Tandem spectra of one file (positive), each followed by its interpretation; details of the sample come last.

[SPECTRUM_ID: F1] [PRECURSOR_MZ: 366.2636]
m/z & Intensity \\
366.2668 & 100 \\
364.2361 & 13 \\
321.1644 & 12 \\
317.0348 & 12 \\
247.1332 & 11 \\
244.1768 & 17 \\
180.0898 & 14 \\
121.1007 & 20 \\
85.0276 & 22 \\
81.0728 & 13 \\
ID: Ion formula probably C21H36NO4+. This scan alone may not settle the call. It comes off at 5.4 min.

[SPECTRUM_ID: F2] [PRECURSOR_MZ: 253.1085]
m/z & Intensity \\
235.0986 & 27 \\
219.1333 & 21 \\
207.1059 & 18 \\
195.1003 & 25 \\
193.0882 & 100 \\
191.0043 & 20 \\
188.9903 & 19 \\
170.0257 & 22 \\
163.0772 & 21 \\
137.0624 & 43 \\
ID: Ion formula probably C13H17O5+. Some main peaks are unassigned, so the spectrum may be mixed. It comes off at 3.4 min.

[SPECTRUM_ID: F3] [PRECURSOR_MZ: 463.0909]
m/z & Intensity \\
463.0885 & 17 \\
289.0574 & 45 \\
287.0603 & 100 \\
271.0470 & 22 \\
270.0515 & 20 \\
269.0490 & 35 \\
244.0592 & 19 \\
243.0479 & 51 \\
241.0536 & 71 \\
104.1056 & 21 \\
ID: Tentatively Oxazepam glucuronide, O=C1Nc2ccc(Cl)cc2C(c2ccccc2)=NC1OC1OC(C(=O)O)C(O)C(O)C1O or a related isomer (C21H19ClN2O8, [M+H]+). It comes off at 3.5 min.

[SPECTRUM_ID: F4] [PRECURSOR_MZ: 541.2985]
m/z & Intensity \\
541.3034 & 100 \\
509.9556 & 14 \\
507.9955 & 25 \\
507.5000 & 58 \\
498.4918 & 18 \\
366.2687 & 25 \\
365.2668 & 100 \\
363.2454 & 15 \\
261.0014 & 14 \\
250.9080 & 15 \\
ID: Mass differences fit C6H8O6 to 365.2668. Formula: undetermined. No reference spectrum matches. It comes off at 4.1 min.

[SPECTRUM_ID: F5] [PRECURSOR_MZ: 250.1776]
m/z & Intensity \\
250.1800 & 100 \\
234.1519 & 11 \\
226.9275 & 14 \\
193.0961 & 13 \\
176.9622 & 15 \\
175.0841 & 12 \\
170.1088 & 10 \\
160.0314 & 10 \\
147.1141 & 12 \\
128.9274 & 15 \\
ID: Ion formula probably C13H25NNaO2+. Another ion of the same compound would help confirm this. It comes off at 5.0 min.

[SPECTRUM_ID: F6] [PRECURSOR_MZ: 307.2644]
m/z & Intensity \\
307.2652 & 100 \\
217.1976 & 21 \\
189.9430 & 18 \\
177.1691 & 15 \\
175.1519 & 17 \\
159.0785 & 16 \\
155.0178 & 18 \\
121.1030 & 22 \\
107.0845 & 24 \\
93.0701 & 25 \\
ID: Ion formula C20H35O2+; adduct and structure open. Some main peaks are unassigned, so the spectrum may be mixed. It comes off at 4.1 min.

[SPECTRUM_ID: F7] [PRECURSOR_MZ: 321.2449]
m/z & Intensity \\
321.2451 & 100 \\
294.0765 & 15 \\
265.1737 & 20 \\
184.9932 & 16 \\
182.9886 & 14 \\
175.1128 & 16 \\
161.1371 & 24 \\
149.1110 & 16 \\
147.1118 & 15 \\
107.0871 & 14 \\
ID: Small ions: 107.0871 C8H11+. Formula: undetermined. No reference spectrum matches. It comes off at 4.2 min.

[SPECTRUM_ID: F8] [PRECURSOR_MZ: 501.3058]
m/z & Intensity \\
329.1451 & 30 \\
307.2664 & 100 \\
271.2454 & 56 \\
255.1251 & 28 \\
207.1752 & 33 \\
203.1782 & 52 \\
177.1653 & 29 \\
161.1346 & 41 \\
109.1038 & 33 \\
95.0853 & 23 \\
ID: Ion formula probably C26H45O9+. It comes off at 4.1 min.

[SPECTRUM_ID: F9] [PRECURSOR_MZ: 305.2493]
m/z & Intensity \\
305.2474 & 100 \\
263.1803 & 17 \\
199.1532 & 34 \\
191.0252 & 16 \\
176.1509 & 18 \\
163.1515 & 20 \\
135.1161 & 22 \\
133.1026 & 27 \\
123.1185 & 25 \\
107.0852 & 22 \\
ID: Ion formula probably C20H33O2+. It comes off at 4.7 min.

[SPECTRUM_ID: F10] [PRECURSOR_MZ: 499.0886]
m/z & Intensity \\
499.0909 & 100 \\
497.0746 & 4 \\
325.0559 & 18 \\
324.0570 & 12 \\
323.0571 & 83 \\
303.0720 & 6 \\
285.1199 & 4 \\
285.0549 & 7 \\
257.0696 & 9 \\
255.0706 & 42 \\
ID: Tentatively CN1C(=O)C(OC2OC(C(=O)O)C(O)C(O)C2O)N=C(c2ccccc2)c2cc(Cl)ccc21 or a related isomer (C22H21ClN2O8, [M+Na]+). It comes off at 3.9 min.
Assigned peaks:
- m/z 499.0909 C22H21ClN2NaO8+ (precursor)
- m/z 323.0571 C16H13ClN2NaO2+
- m/z 255.0706 C15H12ClN2+
Candidates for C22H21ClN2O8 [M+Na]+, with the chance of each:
- CN1C(=O)C(OC2OC(C(=O)O)C(O)C(O)C2O)N=C(c2ccccc2)c2cc(Cl)ccc21 0.61
- none of these 0.39

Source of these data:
Organism or sample type: Homo sapiens
Mass spectrometer: maXis 4G
Preparation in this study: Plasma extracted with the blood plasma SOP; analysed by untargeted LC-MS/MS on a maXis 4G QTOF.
Clinical group: healthy
Material: blood plasma
Data set: Nobel twin study blood plasma
Tags: blood, serum, twins, NAFLD, Cirrhosis
